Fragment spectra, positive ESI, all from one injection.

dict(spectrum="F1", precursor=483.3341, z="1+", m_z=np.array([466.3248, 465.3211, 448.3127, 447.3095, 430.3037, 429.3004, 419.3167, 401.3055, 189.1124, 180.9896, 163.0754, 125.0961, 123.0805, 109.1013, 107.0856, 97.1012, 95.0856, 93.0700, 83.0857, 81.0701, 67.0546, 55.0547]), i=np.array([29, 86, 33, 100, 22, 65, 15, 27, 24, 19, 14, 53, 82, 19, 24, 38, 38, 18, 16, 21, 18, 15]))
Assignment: Ion formula probably C27H47O7+. A better scan would help confirm this. (p = 0.77). Elutes at 238 s.
Peaks: 55.0547 = C4H7+; 67.0546 = C5H7+; 81.0701 = C6H9+; 83.0857 = C6H11+; 93.0700 = C7H9+; 95.0856 = C7H11+; 97.1012 = C7H13+; 107.0856 = C8H11+; 109.1013 = C8H13+; 125.0961 = C8H13O+; 163.0754 = C10H11O2+; 189.1124 = C9H17O4+; 401.3055 = C26H41O3+ loss of CH6O4; 419.3167 = C26H43O4+ loss of CH2O2 + H2O; 429.3004 = C27H41O4+ loss of 3 H2O; 447.3095 = C27H43O5+ loss of 2 H2O; 465.3211 = C27H45O6+ loss of H2O

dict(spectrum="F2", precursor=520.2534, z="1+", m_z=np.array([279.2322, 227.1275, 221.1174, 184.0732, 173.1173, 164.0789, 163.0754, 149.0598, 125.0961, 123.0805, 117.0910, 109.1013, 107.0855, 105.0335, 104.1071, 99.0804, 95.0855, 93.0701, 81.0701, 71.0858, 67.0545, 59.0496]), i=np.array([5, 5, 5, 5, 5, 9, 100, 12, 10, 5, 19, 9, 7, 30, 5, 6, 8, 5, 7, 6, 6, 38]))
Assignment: Ion C27H38NO9+, likely [M+NH4]+ of C27H34O9; structure open. Class: Benzene and substituted derivatives. A better scan would help confirm this. (p = 0.88). Elutes at 240 s.
Peaks: 59.0496 = C3H7O+; 67.0545 = C5H7+; 71.0858 = C5H11+; 81.0701 = C6H9+; 93.0701 = C7H9+; 95.0855 = C7H11+; 99.0804 = C6H11O+; 105.0335 = C7H5O+; 107.0855 = C8H11+; 109.1013 = C8H13+; 117.0910 = C6H13O2+; 125.0961 = C8H13O+; 149.0598 = C9H9O2+; 163.0754 = C10H11O2+; 173.1173 = C9H17O3+; 221.1174 = C13H17O3+; 227.1275 = C12H19O4+; 279.2322 = C18H31O2+

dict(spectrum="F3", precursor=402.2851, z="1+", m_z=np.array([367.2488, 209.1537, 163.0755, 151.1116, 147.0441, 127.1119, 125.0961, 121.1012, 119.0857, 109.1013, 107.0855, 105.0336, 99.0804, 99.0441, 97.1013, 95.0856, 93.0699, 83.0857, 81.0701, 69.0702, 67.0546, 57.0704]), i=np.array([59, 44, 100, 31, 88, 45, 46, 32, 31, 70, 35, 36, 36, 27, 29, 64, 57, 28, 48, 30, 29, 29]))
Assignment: Ion C21H40NO6+, likely [M+NH4]+ of C21H36O6; structure open. (p = 0.80). Elutes at 239 s.
Peaks: 57.0704 = C4H9+; 67.0546 = C5H7+; 69.0702 = C5H9+; 81.0701 = C6H9+; 83.0857 = C6H11+; 93.0699 = C7H9+; 95.0856 = C7H11+; 97.1013 = C7H13+; 99.0441 = C5H7O2+; 99.0804 = C6H11O+; 105.0336 = C7H5O+; 107.0855 = C8H11+; 109.1013 = C8H13+; 119.0857 = C9H11+; 121.1012 = C9H13+; 125.0961 = C8H13O+; 127.1119 = C8H15O+; 147.0441 = C9H7O2+; 151.1116 = C10H15O+; 163.0755 = C10H11O2+; 209.1537 = C13H21O2+; 367.2488 = C21H35O5+ loss of H2O + NH3
Possible structures for C21H36O6 [M+NH4]+ (probability): CCC1OC(=O)C(C)C(=O)C(C)C(O)C(C)CC(C)C(=O)C(C)C(O)C1C, p=0.14; CCCC1OC(=O)C(C)C(O)C(C)C(=O)C(C)CCC(=O)C(C)C(O)C1C, p=0.09; not listed, p=0.77

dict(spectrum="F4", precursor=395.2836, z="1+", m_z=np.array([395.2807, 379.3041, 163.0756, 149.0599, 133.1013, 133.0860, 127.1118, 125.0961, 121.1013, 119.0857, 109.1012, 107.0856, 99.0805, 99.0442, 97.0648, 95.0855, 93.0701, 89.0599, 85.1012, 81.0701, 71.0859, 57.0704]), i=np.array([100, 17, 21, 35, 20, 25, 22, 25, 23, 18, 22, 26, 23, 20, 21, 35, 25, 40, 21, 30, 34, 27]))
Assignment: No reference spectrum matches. Formula: undetermined. Fragments with one fitting formula: 133.1013 C10H13+, 121.1013 C9H13+, 119.0857 C9H11+, 109.1012 C8H13+, 107.0856 C8H11+, 95.0855 C7H11+, 93.0701 C7H9+, 89.0599 C4H9O2+, 85.1012 C6H13+, 81.0701 C6H9+, 71.0859 C5H11+, 57.0704 C4H9+. Commonly read as 89.0599 (polyethylene glycol unit), though other structures fit. Elutes at 241 s.

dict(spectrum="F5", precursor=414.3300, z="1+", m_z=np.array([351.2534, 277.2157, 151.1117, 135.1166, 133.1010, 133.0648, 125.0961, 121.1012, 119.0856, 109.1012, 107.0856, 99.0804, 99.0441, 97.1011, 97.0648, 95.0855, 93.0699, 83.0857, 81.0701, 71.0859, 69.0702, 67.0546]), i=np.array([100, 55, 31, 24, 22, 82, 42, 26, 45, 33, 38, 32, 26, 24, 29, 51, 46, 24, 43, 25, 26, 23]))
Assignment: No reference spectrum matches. Formula: undetermined. Fragments with one fitting formula: 135.1166 C10H15+, 133.1010 C10H13+, 121.1012 C9H13+, 119.0856 C9H11+, 109.1012 C8H13+, 107.0856 C8H11+, 97.1011 C7H13+, 95.0855 C7H11+, 93.0699 C7H9+, 83.0857 C6H11+, 81.0701 C6H9+, 71.0859 C5H11+, 69.0702 C5H9+, 67.0546 C5H7+. Elutes at 241 s.

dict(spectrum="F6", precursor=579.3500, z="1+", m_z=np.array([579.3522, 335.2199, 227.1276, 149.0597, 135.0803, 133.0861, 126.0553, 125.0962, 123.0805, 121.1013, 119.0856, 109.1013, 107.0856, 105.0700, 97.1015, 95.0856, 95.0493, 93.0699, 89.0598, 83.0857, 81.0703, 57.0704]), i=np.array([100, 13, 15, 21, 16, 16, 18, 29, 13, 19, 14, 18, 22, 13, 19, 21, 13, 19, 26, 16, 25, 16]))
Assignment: Ion formula probably C30H52NaO9+. This ion alone may not settle the call. (p = 0.76). Elutes at 242 s.
Peaks: 57.0704 = C4H9+; 81.0703 = C6H9+; 83.0857 = C6H11+; 89.0598 = C4H9O2+; 93.0699 = C7H9+; 95.0493 = C6H7O+; 95.0856 = C7H11+; 97.1015 = C7H13+; 105.0700 = C8H9+; 107.0856 = C8H11+; 109.1013 = C8H13+; 119.0856 = C9H11+; 121.1013 = C9H13+; 125.0962 = C8H13O+; 133.0861 = C6H13O3+; 135.0803 = C9H11O+; 149.0597 = C9H9O2+; 227.1276 = C12H19O4+; 579.3522 = C30H52NaO9+ (precursor)

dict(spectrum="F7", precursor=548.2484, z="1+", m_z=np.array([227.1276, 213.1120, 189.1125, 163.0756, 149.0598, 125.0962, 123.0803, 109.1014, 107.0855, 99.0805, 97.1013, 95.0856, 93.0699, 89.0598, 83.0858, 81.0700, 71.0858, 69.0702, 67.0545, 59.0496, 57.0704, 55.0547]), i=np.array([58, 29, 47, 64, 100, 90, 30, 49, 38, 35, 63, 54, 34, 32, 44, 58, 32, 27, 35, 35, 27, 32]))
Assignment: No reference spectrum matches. Tentative formulas, best first: C28H38NO10+ (score 0.23, explains 100%). Fragments with one fitting formula: 109.1014 C8H13+, 107.0855 C8H11+, 97.1013 C7H13+, 95.0856 C7H11+, 93.0699 C7H9+, 89.0598 C4H9O2+, 83.0858 C6H11+, 81.0700 C6H9+, 71.0858 C5H11+, 69.0702 C5H9+, 67.0545 C5H7+, 59.0496 C3H7O+, 57.0704 C4H9+, 55.0547 C4H7+. Commonly read as 89.0598 (polyethylene glycol unit), though other structures fit. Elutes at 237 s.

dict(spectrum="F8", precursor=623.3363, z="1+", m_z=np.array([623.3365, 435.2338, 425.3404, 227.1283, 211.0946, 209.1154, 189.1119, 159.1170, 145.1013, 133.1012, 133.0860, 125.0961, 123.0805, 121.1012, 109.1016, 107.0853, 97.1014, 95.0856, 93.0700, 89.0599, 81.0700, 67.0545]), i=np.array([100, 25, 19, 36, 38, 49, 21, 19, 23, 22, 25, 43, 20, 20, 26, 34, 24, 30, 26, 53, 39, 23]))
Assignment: Ion C31H52NaO11+, likely [M+Na]+ of C31H52O11; structure open. A better scan would help confirm this. (p = 0.75). Elutes at 236 s.
Peaks: 67.0545 = C5H7+; 81.0700 = C6H9+; 89.0599 = C4H9O2+; 93.0700 = C7H9+; 95.0856 = C7H11+; 97.1014 = C7H13+; 107.0853 = C8H11+; 109.1016 = C8H13+; 121.1012 = C9H13+; 125.0961 = C8H13O+; 133.0860 = C6H13O3+; 133.1012 = C10H13+; 145.1013 = C11H13+; 159.1170 = C12H15+; 189.1119 = C9H17O4+; 209.1154 = C10H18NaO3+; 211.0946 = C9H16NaO4+; 227.1283 = C12H19O4+; 435.2338 = C22H36NaO7+; 623.3365 = C31H52NaO11+ (precursor)

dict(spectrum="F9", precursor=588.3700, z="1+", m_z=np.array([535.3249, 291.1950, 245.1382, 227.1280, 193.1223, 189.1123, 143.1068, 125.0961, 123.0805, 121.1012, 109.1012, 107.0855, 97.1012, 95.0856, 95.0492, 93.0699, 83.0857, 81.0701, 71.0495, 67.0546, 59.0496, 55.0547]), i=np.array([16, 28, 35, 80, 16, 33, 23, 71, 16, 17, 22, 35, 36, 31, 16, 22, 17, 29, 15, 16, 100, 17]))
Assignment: Ion C30H54NO10+, likely [M+NH4]+ of C30H50O10; structure open. (p = 0.86). Elutes at 238 s.
Peaks: 55.0547 = C4H7+; 59.0496 = C3H7O+; 67.0546 = C5H7+; 71.0495 = C4H7O+; 81.0701 = C6H9+; 83.0857 = C6H11+; 93.0699 = C7H9+; 95.0492 = C6H7O+; 95.0856 = C7H11+; 97.1012 = C7H13+; 107.0855 = C8H11+; 109.1012 = C8H13+; 121.1012 = C9H13+; 125.0961 = C8H13O+; 143.1068 = C8H15O2+; 189.1123 = C9H17O4+; 193.1223 = C12H17O2+; 227.1280 = C12H19O4+; 245.1382 = C12H21O5+; 291.1950 = C18H27O3+; 535.3249 = C30H47O8+ loss of 2 H2O + NH3

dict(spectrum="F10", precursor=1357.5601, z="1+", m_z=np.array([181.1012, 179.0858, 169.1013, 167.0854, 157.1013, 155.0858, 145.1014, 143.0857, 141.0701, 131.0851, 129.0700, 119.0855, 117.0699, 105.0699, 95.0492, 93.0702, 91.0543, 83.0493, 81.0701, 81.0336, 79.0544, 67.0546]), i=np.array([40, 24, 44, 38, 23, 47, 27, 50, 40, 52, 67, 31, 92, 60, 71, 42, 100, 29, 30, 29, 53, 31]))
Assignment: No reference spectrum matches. Formula: undetermined. Fragments with one fitting formula: 169.1013 C13H13+, 157.1013 C12H13+, 155.0858 C12H11+, 145.1014 C11H13+, 143.0857 C11H11+, 141.0701 C11H9+, 131.0851 C10H11+, 129.0700 C10H9+, 119.0855 C9H11+, 117.0699 C9H9+, 105.0699 C8H9+, 93.0702 C7H9+, 91.0543 C7H7+, 81.0701 C6H9+, 79.0544 C6H7+, 67.0546 C5H7+. Commonly read as 91.0543 (benzyl or tropylium), though other structures fit. Elutes at 242 s.

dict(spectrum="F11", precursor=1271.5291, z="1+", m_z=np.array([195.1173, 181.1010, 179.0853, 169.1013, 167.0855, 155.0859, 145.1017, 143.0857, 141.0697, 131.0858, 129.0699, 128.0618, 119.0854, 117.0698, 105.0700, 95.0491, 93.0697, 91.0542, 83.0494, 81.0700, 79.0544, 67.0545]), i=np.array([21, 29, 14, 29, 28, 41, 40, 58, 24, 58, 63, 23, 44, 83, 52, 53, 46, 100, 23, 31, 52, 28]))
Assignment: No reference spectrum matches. Formula: undetermined. Fragments with one fitting formula: 169.1013 C13H13+, 155.0859 C12H11+, 145.1017 C11H13+, 143.0857 C11H11+, 141.0697 C11H9+, 131.0858 C10H11+, 129.0699 C10H9+, 119.0854 C9H11+, 117.0698 C9H9+, 105.0700 C8H9+, 93.0697 C7H9+, 91.0542 C7H7+, 81.0700 C6H9+, 79.0544 C6H7+, 67.0545 C5H7+. Commonly read as 91.0542 (benzyl or tropylium), though other structures fit. Elutes at 240 s.

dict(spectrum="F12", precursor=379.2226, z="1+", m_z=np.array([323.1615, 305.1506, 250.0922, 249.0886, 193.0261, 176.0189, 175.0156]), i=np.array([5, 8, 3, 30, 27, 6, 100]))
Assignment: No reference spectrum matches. Tentative formulas, best first: C18H36O6P+ (score 0.16, explains 81%). Elutes at 242 s.

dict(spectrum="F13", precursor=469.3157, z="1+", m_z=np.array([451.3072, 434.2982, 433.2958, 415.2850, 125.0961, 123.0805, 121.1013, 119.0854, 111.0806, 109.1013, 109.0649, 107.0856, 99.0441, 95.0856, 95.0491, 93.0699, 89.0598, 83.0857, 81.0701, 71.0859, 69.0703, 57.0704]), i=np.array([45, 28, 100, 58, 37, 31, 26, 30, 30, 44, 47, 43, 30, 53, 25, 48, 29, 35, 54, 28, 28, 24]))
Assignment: Ion formula probably C23H49O7S+. A better scan would help confirm this. (p = 0.62). Elutes at 236 s.
Peaks: 57.0704 = C4H9+; 69.0703 = C5H9+; 71.0859 = C5H11+; 81.0701 = C6H9+; 83.0857 = C6H11+; 89.0598 = C4H9O2+; 93.0699 = C7H9+; 95.0491 = C6H7O+; 95.0856 = C7H11+; 99.0441 = C5H7O2+; 107.0856 = C8H11+; 109.0649 = C7H9O+; 109.1013 = C8H13+; 111.0806 = C7H11O+; 119.0854 = C9H11+; 121.1013 = C9H13+; 125.0961 = C8H13O+; 415.2850 = C23H43O4S+ loss of 3 H2O; 433.2958 = C23H45O5S+ loss of 2 H2O; 451.3072 = C23H47O6S+ loss of H2O

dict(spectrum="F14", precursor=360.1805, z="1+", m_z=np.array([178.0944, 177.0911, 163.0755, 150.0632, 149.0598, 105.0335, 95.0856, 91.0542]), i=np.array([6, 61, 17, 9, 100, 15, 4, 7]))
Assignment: Ion C20H26NO5+, likely [M+NH4]+ of C20H22O5; structure open. (p = 0.87). Elutes at 242 s.
Peaks: 91.0542 = C7H7+; 105.0335 = C7H5O+; 149.0598 = C9H9O2+; 163.0755 = C10H11O2+; 177.0911 = C11H13O2+
Possible structures for C20H22O5 [M+NH4]+ (probability): Di(propylene glycol) dibenzoate, CC(COCC(C)OC(=O)c1ccccc1)OC(=O)c1ccccc1, p=0.05; O=C(CCc1ccccc1)OCCOCCOC(=O)c1ccccc1 (in silico), p=0.05; not listed, p=0.90

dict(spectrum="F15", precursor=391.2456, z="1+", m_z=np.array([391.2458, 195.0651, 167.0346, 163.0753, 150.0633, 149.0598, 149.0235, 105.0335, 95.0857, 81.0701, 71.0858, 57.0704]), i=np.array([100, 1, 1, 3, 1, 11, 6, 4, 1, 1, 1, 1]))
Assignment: Ion C21H36NaO5+, likely [M+Na]+ of C21H36O5; structure open. A better scan would help confirm this. (p = 0.88). Elutes at 239 s.
Peaks: 57.0704 = C4H9+; 71.0858 = C5H11+; 81.0701 = C6H9+; 95.0857 = C7H11+; 105.0335 = C7H5O+; 149.0235 = C8H5O3+; 149.0598 = C9H9O2+; 163.0753 = C10H11O2+; 167.0346 = C8H7O4+; 195.0651 = C10H11O4+; 391.2458 = C21H36NaO5+ (precursor)

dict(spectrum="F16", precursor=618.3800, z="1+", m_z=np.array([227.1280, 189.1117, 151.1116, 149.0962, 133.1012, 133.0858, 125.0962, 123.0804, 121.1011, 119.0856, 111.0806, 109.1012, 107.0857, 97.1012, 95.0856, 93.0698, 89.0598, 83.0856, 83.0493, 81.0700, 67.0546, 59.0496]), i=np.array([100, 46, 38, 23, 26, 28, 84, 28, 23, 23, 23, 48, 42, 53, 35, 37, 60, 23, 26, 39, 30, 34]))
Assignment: Ion formula probably C31H56NO11+. Elutes at 238 s.
Peaks: 59.0496 = C3H7O+; 67.0546 = C5H7+; 81.0700 = C6H9+; 83.0493 = C5H7O+; 83.0856 = C6H11+; 89.0598 = C4H9O2+; 93.0698 = C7H9+; 95.0856 = C7H11+; 97.1012 = C7H13+; 107.0857 = C8H11+; 109.1012 = C8H13+; 111.0806 = C7H11O+; 119.0856 = C9H11+; 121.1011 = C9H13+; 125.0962 = C8H13O+; 133.0858 = C6H13O3+; 133.1012 = C10H13+; 149.0962 = C10H13O+; 151.1116 = C10H15O+; 189.1117 = C9H17O4+; 227.1280 = C12H19O4+

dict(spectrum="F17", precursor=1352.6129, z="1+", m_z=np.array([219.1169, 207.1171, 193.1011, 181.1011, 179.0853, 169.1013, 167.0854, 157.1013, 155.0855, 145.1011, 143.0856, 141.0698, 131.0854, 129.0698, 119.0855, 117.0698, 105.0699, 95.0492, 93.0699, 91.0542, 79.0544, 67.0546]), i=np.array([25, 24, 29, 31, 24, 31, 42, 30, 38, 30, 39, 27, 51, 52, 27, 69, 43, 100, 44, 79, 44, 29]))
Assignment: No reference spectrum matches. Formula: undetermined. Fragments with one fitting formula: 169.1013 C13H13+, 157.1013 C12H13+, 155.0855 C12H11+, 145.1011 C11H13+, 143.0856 C11H11+, 141.0698 C11H9+, 131.0854 C10H11+, 129.0698 C10H9+, 119.0855 C9H11+, 117.0698 C9H9+, 105.0699 C8H9+, 93.0699 C7H9+, 91.0542 C7H7+, 79.0544 C6H7+, 67.0546 C5H7+. Commonly read as 91.0542 (benzyl or tropylium), though other structures fit. Elutes at 241 s.

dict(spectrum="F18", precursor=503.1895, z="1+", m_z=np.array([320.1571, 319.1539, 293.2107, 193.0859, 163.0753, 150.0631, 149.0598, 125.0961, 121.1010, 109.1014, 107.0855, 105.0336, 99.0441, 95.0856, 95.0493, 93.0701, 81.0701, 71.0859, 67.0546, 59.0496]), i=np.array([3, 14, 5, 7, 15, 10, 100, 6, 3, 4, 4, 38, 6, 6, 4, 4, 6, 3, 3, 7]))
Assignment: Ion C26H31O10+, likely [M+H]+ of C26H30O10; structure open. A better scan would help confirm this. (p = 0.74). Elutes at 237 s.
Peaks: 59.0496 = C3H7O+; 81.0701 = C6H9+; 95.0493 = C6H7O+; 95.0856 = C7H11+; 99.0441 = C5H7O2+; 105.0336 = C7H5O+; 107.0855 = C8H11+; 109.1014 = C8H13+; 125.0961 = C8H13O+; 149.0598 = C9H9O2+; 163.0753 = C10H11O2+; 193.0859 = C11H13O3+; 319.1539 = C18H23O5+
Possible structures for C26H30O10 [M+H]+ (probability): O=C(CCC(=O)OCCOCCOC(=O)c1ccccc1)OCCOCCOC(=O)c1ccccc1 (in silico), p=0.12; not listed, p=0.88

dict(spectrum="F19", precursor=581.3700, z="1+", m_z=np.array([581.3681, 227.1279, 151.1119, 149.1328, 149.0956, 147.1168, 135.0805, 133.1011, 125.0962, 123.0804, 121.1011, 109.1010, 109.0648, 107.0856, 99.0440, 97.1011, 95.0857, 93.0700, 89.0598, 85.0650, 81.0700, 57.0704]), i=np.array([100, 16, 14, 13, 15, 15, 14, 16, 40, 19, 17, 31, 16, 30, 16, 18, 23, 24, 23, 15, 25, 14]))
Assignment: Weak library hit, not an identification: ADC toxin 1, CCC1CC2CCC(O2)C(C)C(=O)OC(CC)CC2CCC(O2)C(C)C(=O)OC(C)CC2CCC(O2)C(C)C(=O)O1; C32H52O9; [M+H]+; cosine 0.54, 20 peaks. Tentative formulas, best first: C32H53O9+ (score 0.22, explains 100%). Fragments with one fitting formula: 149.1328 C11H17+, 147.1168 C11H15+, 133.1011 C10H13+, 121.1011 C9H13+, 109.1010 C8H13+, 107.0856 C8H11+, 97.1011 C7H13+, 95.0857 C7H11+, 93.0700 C7H9+, 89.0598 C4H9O2+, 81.0700 C6H9+, 57.0704 C4H9+. Commonly read as 89.0598 (polyethylene glycol unit), though other structures fit. Elutes at 238 s.

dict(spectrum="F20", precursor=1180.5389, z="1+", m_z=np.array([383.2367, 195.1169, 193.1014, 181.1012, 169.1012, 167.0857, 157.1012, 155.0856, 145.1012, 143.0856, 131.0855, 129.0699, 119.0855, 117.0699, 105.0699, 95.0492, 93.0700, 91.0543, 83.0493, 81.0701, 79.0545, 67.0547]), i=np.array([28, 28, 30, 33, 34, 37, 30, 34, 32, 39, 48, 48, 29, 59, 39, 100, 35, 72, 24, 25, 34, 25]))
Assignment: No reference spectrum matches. Formula: undetermined. Fragments with one fitting formula: 169.1012 C13H13+, 157.1012 C12H13+, 155.0856 C12H11+, 145.1012 C11H13+, 143.0856 C11H11+, 131.0855 C10H11+, 129.0699 C10H9+, 119.0855 C9H11+, 117.0699 C9H9+, 105.0699 C8H9+, 93.0700 C7H9+, 91.0543 C7H7+, 81.0701 C6H9+, 79.0545 C6H7+, 67.0547 C5H7+. Commonly read as 91.0543 (benzyl or tropylium), though other structures fit. Elutes at 235 s.

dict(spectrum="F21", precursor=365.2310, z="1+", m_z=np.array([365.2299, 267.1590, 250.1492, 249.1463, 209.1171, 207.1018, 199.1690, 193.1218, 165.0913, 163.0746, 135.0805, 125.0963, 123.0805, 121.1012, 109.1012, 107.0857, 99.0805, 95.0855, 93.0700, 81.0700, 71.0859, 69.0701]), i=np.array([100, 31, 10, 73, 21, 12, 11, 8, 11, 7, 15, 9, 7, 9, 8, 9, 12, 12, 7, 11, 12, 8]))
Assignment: Ion formula probably C21H33O5+. A better scan would help confirm this. (p = 0.80). Elutes at 237 s.
Peaks: 69.0701 = C5H9+; 71.0859 = C5H11+; 81.0700 = C6H9+; 93.0700 = C7H9+; 95.0855 = C7H11+; 99.0805 = C6H11O+; 107.0857 = C8H11+; 109.1012 = C8H13+; 121.1012 = C9H13+; 125.0963 = C8H13O+; 135.0805 = C9H11O+; 163.0746 = C10H11O2+; 165.0913 = C10H13O2+; 193.1218 = C12H17O2+; 199.1690 = C12H23O2+; 207.1018 = C12H15O3+; 209.1171 = C12H17O3+; 267.1590 = C15H23O4+ loss of C6H10O; 365.2299 = C21H33O5+ (precursor)

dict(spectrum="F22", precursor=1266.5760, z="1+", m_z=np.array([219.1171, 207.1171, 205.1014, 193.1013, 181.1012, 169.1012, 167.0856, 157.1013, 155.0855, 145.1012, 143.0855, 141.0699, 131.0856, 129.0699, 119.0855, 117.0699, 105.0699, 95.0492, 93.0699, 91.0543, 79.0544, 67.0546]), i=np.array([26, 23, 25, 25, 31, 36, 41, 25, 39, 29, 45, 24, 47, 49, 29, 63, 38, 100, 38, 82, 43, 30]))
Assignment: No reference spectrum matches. Formula: undetermined. Fragments with one fitting formula: 169.1012 C13H13+, 157.1013 C12H13+, 155.0855 C12H11+, 145.1012 C11H13+, 143.0855 C11H11+, 141.0699 C11H9+, 131.0856 C10H11+, 129.0699 C10H9+, 119.0855 C9H11+, 117.0699 C9H9+, 105.0699 C8H9+, 93.0699 C7H9+, 91.0543 C7H7+, 79.0544 C6H7+, 67.0546 C5H7+. Commonly read as 91.0543 (benzyl or tropylium), though other structures fit. Elutes at 237 s.

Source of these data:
Sample origin: Homo sapiens
Instrument: Q Exactive
Time: day 6
Extract: ethanol-water (9:1)
Method: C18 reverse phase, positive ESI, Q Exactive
Material: arm skin swab
Repository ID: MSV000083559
